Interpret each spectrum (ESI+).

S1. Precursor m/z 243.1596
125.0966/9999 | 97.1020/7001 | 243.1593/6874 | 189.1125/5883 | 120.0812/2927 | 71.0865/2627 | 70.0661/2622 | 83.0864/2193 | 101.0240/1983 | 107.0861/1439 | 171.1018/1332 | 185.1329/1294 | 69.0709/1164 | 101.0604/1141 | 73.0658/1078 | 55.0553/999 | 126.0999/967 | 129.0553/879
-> Losses from the precursor: C6H10O4 to 97.1020. By mass alone: 129.0553 C6H9O3+, 125.0966 C8H13O+, 120.0812 C8H10N+, 107.0861 C8H11+, 101.0604 C5H9O2+, 101.0240 C4H5O3+, 97.1020 C7H13+, 83.0864 C6H11+, 73.0658 C4H9O+, 71.0865 C5H11+, 70.0661 C4H8N+, 69.0709 C5H9+. Commonly read as 120.0812 (phenylalanine immonium), 70.0661 (proline immonium), though other structures fit. RT 6.6 min.

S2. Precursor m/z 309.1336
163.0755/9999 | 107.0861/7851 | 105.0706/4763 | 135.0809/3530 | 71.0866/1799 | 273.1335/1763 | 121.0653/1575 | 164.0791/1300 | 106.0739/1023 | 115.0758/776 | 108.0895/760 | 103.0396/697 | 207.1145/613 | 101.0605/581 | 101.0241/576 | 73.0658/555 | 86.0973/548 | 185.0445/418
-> Tentative composition C16H21O6+. Another ion of the same compound would help confirm this. RT 6.6 min.
Assigned peaks: 71.0866 C5H11+ | 73.0658 C4H9O+ | 101.0241 C4H5O3+ | 101.0605 C5H9O2+ | 103.0396 C4H7O3+ | 105.0706 C8H9+ | 107.0861 C8H11+ | 115.0758 C6H11O2+ | 121.0653 C8H9O+ | 135.0809 C9H11O+ | 163.0755 C10H11O2+ | 185.0445 C8H9O5+

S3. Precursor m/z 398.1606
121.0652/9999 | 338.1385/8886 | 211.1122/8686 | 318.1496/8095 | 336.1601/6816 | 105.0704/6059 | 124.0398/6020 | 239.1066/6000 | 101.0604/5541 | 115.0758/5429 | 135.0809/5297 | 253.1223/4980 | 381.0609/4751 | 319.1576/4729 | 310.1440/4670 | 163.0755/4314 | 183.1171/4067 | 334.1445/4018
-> Tentative composition C22H24NO6+. A better scan would help confirm this. RT 6.6 min.
Assigned peaks: 101.0604 C5H9O2+ | 105.0704 C8H9+ | 115.0758 C6H11O2+ | 121.0652 C8H9O+ | 124.0398 C6H6NO2+ | 135.0809 C9H11O+ | 163.0755 C10H11O2+ | 183.1171 C14H15+ | 211.1122 C15H15O+ | 239.1066 C16H15O2+ | 253.1223 C17H17O2+ | 310.1440 C19H20NO3+ (C3H4O3 lost) | 318.1496 C21H20NO2+ (CH4O4 lost) | 319.1576 C21H21NO2+• | 334.1445 C21H20NO3+ (CH2O2 + H2O lost) | 336.1601 C21H22NO3+ (CH2O3 lost) | 338.1385 C20H20NO4+ (C2H4O2 lost)

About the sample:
Organism: Fusarium fujikuroi
MS platform: Q Exactive
Treatment: unconditioned medium control
Medium: low-nitrogen ICI medium (6 mM NH4NO3)
Material: culture extract
Title: Fusarium
Tags: Co-Culture 10% ICI 100% ICI
